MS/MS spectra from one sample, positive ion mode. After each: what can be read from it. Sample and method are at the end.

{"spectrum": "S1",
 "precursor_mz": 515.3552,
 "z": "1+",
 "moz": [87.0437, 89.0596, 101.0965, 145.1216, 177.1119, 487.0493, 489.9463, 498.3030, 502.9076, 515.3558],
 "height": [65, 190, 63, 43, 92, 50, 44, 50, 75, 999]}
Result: Fragments with one fitting formula: 101.0965 C6H13O+, 89.0596 C4H9O2+, 87.0437 C4H7O2+. Formula: undetermined. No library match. Observed at 21.2 min.

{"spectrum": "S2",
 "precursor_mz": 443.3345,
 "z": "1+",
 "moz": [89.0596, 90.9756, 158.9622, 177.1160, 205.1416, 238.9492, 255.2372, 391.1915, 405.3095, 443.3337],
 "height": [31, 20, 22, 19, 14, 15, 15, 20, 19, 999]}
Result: Fragments with one fitting formula: 89.0596 C4H9O2+. Formula: undetermined. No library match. Observed at 21.2 min.

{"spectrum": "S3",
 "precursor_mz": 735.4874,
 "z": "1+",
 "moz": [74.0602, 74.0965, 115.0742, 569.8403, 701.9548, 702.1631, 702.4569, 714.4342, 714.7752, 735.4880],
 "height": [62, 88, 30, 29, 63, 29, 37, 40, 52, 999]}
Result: Fragments with one fitting formula: 74.0965 C4H12N+, 74.0602 C3H8NO+. Formula: undetermined. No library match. Observed at 21.2 min.

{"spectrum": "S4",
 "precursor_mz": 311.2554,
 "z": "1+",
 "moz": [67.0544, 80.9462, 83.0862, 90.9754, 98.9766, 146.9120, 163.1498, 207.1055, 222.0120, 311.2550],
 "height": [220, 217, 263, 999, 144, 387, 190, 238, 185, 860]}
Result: Fragments with one fitting formula: 83.0862 C6H11+, 67.0544 C5H7+. Formula: undetermined. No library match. Observed at 21.2 min.

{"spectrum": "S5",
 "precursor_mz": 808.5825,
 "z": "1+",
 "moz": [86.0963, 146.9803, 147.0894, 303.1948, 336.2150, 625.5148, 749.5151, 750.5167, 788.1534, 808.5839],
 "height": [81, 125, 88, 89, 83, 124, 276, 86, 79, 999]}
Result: Ion formula probably C44H84NNaO8P+. Observed at 21.3 min.

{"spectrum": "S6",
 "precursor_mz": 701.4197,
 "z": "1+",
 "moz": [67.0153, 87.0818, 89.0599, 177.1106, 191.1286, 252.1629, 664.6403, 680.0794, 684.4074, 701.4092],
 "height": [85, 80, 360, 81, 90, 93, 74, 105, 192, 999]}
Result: Fragments with one fitting formula: 89.0599 C4H9O2+. Formula: undetermined. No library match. Observed at 21.3 min.

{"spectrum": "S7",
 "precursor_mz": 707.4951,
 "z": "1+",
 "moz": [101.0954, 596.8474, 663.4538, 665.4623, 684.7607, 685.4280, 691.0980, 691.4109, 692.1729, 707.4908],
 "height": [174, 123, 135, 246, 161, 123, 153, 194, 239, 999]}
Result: Ion formula probably C35H72NaO12+. This ion alone may not settle the call. Much of the strong signal is not assigned to this ion. Observed at 21.3 min.

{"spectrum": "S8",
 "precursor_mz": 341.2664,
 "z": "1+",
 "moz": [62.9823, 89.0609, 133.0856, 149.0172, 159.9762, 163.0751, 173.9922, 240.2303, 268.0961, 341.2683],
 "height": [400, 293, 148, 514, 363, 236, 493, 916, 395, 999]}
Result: Formula: undetermined. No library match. Observed at 21.4 min.

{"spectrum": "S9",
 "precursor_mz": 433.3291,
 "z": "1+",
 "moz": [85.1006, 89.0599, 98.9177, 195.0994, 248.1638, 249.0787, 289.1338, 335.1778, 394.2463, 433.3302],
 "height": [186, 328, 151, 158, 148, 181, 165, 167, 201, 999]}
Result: Fragments with one fitting formula: 89.0599 C4H9O2+, 85.1006 C6H13+. Formula: undetermined. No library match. Observed at 21.4 min.

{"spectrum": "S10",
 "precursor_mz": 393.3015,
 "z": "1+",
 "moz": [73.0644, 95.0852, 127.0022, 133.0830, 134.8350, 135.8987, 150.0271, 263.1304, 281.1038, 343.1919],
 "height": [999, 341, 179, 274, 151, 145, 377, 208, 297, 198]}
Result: Fragments with one fitting formula: 127.0022 C5H3O4+, 95.0852 C7H11+. Formula: undetermined. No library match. Observed at 21.5 min.

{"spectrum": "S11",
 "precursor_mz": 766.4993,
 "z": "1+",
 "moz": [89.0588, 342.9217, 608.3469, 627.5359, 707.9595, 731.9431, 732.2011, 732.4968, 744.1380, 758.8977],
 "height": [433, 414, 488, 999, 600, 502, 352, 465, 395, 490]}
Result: Fragments with one fitting formula: 89.0588 C4H9O2+. Formula: undetermined. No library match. Observed at 21.6 min.

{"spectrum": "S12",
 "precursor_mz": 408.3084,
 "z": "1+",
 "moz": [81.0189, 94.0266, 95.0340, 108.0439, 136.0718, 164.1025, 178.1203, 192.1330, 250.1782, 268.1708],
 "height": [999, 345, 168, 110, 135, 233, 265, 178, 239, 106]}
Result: Ion formula probably C22H43NNaO4+. Observed at 21.6 min.
Peak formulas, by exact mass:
250.1782: C13H25NNaO2+
178.1203: C9H17NNaO+
108.0439: C6H6NO+
95.0340: C2H7O4+
94.0266: C3H5NNaO+
81.0189: CH5O4+

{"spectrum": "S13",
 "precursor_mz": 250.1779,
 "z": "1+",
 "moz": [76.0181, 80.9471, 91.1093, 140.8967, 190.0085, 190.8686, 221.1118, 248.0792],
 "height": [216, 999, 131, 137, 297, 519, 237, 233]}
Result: Ion formula C13H25NNaO2+; adduct and structure open. This ion alone may not settle the call. Much of the strong signal is not assigned to this ion. Observed at 21.6 min.

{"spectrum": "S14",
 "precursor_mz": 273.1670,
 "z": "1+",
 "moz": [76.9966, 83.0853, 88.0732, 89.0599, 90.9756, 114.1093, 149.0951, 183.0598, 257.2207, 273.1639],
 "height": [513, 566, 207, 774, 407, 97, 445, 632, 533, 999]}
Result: Fragments with one fitting formula: 89.0599 C4H9O2+, 83.0853 C6H11+. Formula: undetermined. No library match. Observed at 21.7 min.

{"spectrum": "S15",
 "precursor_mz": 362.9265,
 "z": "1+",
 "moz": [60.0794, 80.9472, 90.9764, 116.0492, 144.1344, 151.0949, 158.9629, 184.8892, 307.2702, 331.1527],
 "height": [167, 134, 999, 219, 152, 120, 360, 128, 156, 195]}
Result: Fragments with one fitting formula: 116.0492 C8H6N+. Formula: undetermined. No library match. Observed at 21.7 min.

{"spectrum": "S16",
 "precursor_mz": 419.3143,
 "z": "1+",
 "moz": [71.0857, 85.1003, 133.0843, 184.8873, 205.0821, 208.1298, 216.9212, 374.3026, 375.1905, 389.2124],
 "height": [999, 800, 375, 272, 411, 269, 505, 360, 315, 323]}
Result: Ion C26H43O4+, likely [M+H]+ of C26H42O4; structure open. Much of the strong signal is not assigned to this ion. Observed at 21.7 min.

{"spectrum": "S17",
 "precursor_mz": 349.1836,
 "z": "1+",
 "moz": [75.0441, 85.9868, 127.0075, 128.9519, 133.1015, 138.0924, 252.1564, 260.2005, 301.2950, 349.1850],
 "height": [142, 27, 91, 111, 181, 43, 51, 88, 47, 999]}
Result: Fragments with one fitting formula: 133.1015 C10H13+, 75.0441 C3H7O2+. Formula: undetermined. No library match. Observed at 21.8 min.

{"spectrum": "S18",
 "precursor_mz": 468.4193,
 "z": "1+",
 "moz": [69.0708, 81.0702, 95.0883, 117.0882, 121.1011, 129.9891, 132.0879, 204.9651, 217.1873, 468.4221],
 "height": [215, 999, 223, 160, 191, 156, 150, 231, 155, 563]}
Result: Fragments with one fitting formula: 121.1011 C9H13+, 81.0702 C6H9+. Formula: undetermined. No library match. Observed at 21.8 min.

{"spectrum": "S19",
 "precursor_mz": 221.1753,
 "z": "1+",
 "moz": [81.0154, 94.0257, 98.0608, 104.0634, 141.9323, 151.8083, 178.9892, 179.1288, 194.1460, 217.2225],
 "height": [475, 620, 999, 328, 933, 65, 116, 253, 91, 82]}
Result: Losses from the precursor: C3H6 to 179.1288. Formula: undetermined. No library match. Observed at 21.8 min.

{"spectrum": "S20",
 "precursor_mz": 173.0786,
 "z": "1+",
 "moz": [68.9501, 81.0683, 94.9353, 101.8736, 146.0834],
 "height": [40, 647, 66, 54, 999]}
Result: Ion formula probably C6H14NaO4+. Much of the strong signal is not assigned to this ion. Observed at 21.8 min.

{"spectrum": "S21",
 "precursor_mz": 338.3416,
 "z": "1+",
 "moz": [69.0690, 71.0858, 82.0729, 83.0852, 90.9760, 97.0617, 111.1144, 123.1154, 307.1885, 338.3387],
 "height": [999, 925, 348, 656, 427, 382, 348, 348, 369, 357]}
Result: Ion C22H44NO+, likely [M+H]+ of C22H43NO; structure open. Observed at 21.9 min.

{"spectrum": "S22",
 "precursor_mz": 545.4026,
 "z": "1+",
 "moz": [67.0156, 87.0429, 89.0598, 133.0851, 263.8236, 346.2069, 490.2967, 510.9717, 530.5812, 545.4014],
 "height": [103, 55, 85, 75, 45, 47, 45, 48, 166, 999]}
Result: Ion formula probably C28H58NaO8+. This ion alone may not settle the call. Observed at 21.9 min.

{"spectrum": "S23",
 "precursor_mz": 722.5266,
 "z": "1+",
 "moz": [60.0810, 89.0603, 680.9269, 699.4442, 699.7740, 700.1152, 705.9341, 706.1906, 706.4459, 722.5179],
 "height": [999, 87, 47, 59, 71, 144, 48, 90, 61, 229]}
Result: Fragments with one fitting formula: 89.0603 C4H9O2+, 60.0810 C3H10N+. Formula: undetermined. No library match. Observed at 22.0 min.

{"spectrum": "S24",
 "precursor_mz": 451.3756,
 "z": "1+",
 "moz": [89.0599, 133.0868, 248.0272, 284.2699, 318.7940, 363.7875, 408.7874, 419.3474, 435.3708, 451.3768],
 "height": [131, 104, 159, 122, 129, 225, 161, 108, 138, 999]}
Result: Fragments with one fitting formula: 133.0868 C6H13O3+, 89.0599 C4H9O2+. Formula: undetermined. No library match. Observed at 22.0 min.

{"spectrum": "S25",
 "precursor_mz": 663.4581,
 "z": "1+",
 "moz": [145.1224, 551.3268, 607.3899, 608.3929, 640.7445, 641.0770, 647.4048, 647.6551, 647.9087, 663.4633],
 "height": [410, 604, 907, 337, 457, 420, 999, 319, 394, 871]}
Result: Fragments with one fitting formula: 145.1224 C8H17O2+. Formula: undetermined. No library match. Observed at 22.0 min.

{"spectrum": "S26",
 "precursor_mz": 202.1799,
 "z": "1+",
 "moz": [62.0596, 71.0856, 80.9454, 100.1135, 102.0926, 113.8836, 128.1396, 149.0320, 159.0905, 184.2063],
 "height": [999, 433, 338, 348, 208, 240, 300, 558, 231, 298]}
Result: Ion C11H24NO2+, likely [M+H]+ of C11H23NO2; structure open. Observed at 22.0 min.

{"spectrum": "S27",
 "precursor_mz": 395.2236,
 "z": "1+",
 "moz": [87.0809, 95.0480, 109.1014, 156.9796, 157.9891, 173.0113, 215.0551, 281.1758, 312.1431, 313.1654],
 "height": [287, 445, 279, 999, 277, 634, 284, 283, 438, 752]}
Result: Fragments with one fitting formula: 109.1014 C8H13+, 87.0809 C5H11O+. Formula: undetermined. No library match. Observed at 22.0 min.

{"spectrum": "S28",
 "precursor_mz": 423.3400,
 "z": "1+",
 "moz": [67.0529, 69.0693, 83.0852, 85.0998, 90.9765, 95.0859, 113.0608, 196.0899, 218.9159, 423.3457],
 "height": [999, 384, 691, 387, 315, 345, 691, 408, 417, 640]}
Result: Fragments with one fitting formula: 95.0859 C7H11+, 83.0852 C6H11+, 69.0693 C5H9+. Formula: undetermined. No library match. Observed at 22.0 min.

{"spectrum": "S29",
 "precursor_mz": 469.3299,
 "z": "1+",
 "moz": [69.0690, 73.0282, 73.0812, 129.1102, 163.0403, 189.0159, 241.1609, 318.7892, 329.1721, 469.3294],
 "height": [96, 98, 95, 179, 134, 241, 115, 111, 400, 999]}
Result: Ion formula probably C28H46NaO4+. This scan alone may not settle the call. Observed at 22.0 min.

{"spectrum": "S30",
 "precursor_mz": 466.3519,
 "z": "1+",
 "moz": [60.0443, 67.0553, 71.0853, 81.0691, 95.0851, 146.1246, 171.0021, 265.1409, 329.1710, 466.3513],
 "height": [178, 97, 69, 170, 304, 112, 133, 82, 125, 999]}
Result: Ion formula probably C27H48NO5+. Observed at 22.1 min.

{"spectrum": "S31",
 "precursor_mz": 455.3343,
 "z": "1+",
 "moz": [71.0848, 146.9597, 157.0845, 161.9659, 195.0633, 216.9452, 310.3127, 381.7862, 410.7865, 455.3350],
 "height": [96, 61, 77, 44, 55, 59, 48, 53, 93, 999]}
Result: Fragments with one fitting formula: 71.0848 C5H11+. Formula: undetermined. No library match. Observed at 22.1 min.

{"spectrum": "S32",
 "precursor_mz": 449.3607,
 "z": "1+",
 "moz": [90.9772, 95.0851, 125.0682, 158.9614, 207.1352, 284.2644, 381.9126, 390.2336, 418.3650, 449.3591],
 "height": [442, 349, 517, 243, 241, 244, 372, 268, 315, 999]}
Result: Fragments with one fitting formula: 95.0851 C7H11+. Formula: undetermined. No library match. Observed at 22.1 min.

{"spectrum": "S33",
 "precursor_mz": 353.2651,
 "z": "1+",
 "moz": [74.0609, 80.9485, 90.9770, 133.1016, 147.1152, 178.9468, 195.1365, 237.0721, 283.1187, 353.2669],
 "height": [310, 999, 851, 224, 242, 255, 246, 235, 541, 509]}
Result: Fragments with one fitting formula: 133.1016 C10H13+, 74.0609 C3H8NO+. Formula: undetermined. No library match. Observed at 22.2 min.

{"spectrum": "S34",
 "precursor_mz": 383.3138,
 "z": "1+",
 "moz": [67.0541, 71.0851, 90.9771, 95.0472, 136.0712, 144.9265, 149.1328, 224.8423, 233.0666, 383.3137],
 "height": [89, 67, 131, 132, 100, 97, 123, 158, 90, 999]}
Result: Fragments with one fitting formula: 149.1328 C11H17+, 71.0851 C5H11+, 67.0541 C5H7+. Formula: undetermined. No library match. Observed at 22.3 min.

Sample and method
Sample origin: Homo sapiens
MS platform: 6540 Q-TOF LC/MS
Time: 16 h
Material: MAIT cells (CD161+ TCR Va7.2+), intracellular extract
Treatment: IL-12/IL-18 plus anti-CD3/CD28
Title: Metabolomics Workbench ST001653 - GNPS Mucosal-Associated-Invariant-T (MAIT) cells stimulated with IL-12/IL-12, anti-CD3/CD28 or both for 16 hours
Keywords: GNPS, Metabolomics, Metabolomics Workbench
